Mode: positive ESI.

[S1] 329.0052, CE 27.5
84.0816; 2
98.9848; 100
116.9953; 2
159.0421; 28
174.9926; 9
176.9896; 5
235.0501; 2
Ion formula probably C9H19Cl3O4P+. What was isolated is the M+2 isotope of that ion. It comes off at 1.1 min.

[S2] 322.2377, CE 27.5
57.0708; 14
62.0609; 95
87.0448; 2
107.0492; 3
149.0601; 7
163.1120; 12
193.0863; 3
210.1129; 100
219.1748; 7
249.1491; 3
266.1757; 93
[M+H]+ of C19H31NO3; a weak lead is CC(C)(C)c1cc(CCC(=O)NCCO)cc(C(C)(C)C)c1O or something close to it. It comes off at 1.1 min.
Peak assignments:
- 57.0708 = C4H9+
- 62.0609 = C2H8NO+
- 149.0601 = C9H9O2+
- 163.1120 = C11H15O+
- 210.1129 = C11H16NO3+
- 219.1748 = C15H23O+
- 266.1757 = C15H24NO3+
Candidates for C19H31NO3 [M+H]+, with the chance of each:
- CC(C)(C)c1cc(CCC(=O)NCCO)cc(C(C)(C)C)c1O: 0.40
- CC(C)(C)c1cc(CCC(=O)OCCN)cc(C(C)(C)C)c1O (in silico): 0.05
- other: 0.55

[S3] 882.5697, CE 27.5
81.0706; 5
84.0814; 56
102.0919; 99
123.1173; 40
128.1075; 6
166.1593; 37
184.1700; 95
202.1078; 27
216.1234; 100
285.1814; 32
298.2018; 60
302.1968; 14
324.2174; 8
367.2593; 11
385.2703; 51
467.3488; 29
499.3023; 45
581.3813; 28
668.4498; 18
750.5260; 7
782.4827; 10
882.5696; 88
Small ions: 166.1593 C11H20N+, 128.1075 C7H14NO+, 123.1173 C9H15+, 102.0919 C5H12NO+, 84.0814 C5H10N+, 81.0706 C6H9+. No formula scored well. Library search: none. It comes off at 1.0 min.

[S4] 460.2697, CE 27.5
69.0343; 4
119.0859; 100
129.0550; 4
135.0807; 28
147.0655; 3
Formula candidates: C26H38NO6+ 0.88. If C26H38NO6+: peaks explained: 135.0807 C9H11O+, 119.0859 C9H11+. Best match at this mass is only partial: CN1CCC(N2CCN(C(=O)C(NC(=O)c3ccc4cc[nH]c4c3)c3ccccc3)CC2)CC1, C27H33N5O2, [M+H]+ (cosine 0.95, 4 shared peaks). It comes off at 1.1 min.

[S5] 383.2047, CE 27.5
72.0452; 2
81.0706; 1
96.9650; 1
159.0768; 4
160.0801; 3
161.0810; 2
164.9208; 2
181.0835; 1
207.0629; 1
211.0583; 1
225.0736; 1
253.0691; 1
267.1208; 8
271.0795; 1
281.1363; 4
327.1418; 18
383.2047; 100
[M+Na]+ of C18H32O7, probably Tributyl citrate, CCCCOC(=O)CC(O)(CC(=O)OCCCC)C(=O)OCCCC. Likely class: Carboxylic acids and derivatives. It comes off at 1.1 min.
Peak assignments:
- 161.0810 = C7H13O4+
- 181.0835 = C8H14NaO3+
- 207.0629 = C9H12NaO4+
- 225.0736 = C9H14NaO5+
- 267.1208 = C12H20NaO5+
- 271.0795 = C10H16NaO7+
- 281.1363 = C13H22NaO5+
- 327.1418 = C14H24NaO7+
- 383.2047 = C18H32NaO7+ precursor
Candidates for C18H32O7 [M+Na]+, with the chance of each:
- Tributyl citrate, CCCCOC(=O)CC(O)(CC(=O)OCCCC)C(=O)OCCCC: 0.85
- tris(2-methylpropyl) 2-hydroxypropane-1,2,3-tricarboxylate, CC(C)COC(=O)CC(O)(CC(=O)OCC(C)C)C(=O)OCC(C)C: 0.06
- other: 0.09

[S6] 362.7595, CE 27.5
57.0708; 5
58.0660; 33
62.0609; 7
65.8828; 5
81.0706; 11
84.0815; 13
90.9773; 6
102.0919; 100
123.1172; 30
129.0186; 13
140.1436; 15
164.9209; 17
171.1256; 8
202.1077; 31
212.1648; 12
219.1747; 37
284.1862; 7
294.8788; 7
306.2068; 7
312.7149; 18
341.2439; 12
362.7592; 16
Likely multiply charged ion. This ion alone may not settle the call. It comes off at 1.0 min.

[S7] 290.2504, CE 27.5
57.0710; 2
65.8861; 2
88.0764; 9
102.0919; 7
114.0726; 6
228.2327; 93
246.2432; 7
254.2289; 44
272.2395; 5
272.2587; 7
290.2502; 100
Ion formula probably C16H34NO3+. What was isolated is the M+2 isotope of that ion. The spectrum may be mixed. It comes off at 1.0 min.

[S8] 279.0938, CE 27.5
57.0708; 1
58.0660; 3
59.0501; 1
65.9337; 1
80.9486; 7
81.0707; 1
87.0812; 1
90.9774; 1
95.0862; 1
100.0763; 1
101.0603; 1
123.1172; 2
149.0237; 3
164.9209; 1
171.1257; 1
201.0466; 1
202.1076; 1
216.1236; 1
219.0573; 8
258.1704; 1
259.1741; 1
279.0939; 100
Ion formula probably C18H16OP+. The spectrum may be mixed. It comes off at 1.0 min.

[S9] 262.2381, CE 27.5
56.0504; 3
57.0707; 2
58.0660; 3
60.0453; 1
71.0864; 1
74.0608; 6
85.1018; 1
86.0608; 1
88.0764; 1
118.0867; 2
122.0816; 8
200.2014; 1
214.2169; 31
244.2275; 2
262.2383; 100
[M+H]+ of C14H31NO3; a weak lead is N,N-bis(2-hydroxyethyl)decan-1-amine oxide, CCCCCCCCCC[N+]([O-])(CCO)CCO or something close to it. It comes off at 1.0 min.
Peak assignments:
- 56.0504 = C3H6N+
- 57.0707 = C4H9+
- 58.0660 = C3H8N+
- 74.0608 = C3H8NO+
- 88.0764 = C4H10NO+
- 118.0867 = C5H12NO2+
- 122.0816 = C4H12NO3+
- 214.2169 = C13H28NO+
- 244.2275 = C14H30NO2+
- 262.2383 = C14H32NO3+ precursor
Candidates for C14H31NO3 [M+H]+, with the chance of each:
- N,N-bis(2-hydroxyethyl)decan-1-amine oxide, CCCCCCCCCC[N+]([O-])(CCO)CCO: 0.64
- other: 0.36

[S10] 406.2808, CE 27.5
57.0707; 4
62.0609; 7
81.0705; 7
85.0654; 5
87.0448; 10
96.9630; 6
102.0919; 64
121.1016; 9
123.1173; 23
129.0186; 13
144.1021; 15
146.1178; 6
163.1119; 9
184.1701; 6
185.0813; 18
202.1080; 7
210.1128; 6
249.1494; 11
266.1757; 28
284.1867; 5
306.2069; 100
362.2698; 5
Composition C20H40NO7+; not identified further. Likely class: Carboxylic acids and derivatives. A better scan would help confirm this. The spectrum may be mixed. It comes off at 1.0 min.
Peak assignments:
- 57.0707 = C4H9+
- 81.0705 = C6H9+
- 85.0654 = C5H9O+
- 87.0448 = C4H7O2+
- 121.1016 = C9H13+
- 123.1173 = C9H15+
- 129.0186 = C5H5O4+
- 163.1119 = C11H15O+
- 184.1701 = C11H22NO+
- 185.0813 = C9H13O4+
- 202.1080 = C9H16NO4+
- 210.1128 = C11H16NO3+
- 306.2069 = C18H28NO3+

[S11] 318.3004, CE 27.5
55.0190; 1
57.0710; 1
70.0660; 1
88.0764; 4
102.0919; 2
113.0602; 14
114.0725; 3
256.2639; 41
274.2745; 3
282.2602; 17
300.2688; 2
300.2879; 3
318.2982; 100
Small ions: 113.0602 C6H9O2+, 102.0919 C5H12NO+, 88.0764 C4H10NO+. No formula scored well. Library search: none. The spectrum may be mixed. It comes off at 1.1 min.

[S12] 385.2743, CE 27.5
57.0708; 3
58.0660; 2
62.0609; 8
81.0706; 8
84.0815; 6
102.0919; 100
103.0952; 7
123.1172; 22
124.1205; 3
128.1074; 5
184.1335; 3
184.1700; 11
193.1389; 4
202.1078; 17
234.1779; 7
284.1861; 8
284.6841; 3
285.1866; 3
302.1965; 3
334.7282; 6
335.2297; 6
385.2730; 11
Small ions: 128.1074 C7H14NO+, 123.1172 C9H15+, 102.0919 C5H12NO+, 84.0815 C5H10N+, 81.0706 C6H9+. No formula scored well. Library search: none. It comes off at 1.0 min.

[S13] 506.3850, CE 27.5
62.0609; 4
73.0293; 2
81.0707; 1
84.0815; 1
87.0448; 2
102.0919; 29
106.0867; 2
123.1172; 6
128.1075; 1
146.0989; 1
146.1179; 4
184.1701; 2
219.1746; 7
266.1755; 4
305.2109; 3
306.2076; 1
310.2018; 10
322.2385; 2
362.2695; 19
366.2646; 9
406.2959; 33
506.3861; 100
Ion formula probably C30H52NO5+. It comes off at 1.0 min.
Peak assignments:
- 62.0609 = C2H8NO+
- 73.0293 = C3H5O2+
- 87.0448 = C4H7O2+
- 102.0919 = C5H12NO+
- 106.0867 = C4H12NO2+
- 123.1172 = C9H15+
- 128.1075 = C7H14NO+
- 146.1179 = C7H16NO2+
- 184.1701 = C11H22NO+
- 219.1746 = C15H23O+
- 266.1755 = C15H24NO3+
- 310.2018 = C17H28NO4+
- 322.2385 = C19H32NO3+
- 362.2695 = C22H36NO3+
- 366.2646 = C21H36NO4+
- 406.2959 = C24H40NO4+
- 506.3861 = C30H52NO5+ precursor

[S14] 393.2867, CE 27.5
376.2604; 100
Composition C21H37N4O3+; not identified further. A better scan would help confirm this. It comes off at 1.0 min.
Peak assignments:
- 376.2604 = C21H34N3O3+

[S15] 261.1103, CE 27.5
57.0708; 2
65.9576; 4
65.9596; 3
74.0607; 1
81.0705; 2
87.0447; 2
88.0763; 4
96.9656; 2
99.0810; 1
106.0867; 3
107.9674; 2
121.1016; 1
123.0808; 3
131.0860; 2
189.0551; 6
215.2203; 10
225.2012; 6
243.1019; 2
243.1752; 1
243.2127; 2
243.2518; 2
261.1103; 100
Small ions: 131.0860 C10H11+, 123.0808 C8H11O+, 121.1016 C9H13+, 106.0867 C4H12NO2+, 99.0810 C6H11O+, 88.0763 C4H10NO+, 87.0447 C4H7O2+, 81.0705 C6H9+, 74.0607 C3H8NO+. No formula scored well. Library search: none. It comes off at 1.0 min.

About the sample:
Species: Homo sapiens
MS platform: Thermo Q Exactive Orbitrap
Clinical group: healthy
Material: adipose tissue
Extract: acetonitrile phase (polar lipids)
Sample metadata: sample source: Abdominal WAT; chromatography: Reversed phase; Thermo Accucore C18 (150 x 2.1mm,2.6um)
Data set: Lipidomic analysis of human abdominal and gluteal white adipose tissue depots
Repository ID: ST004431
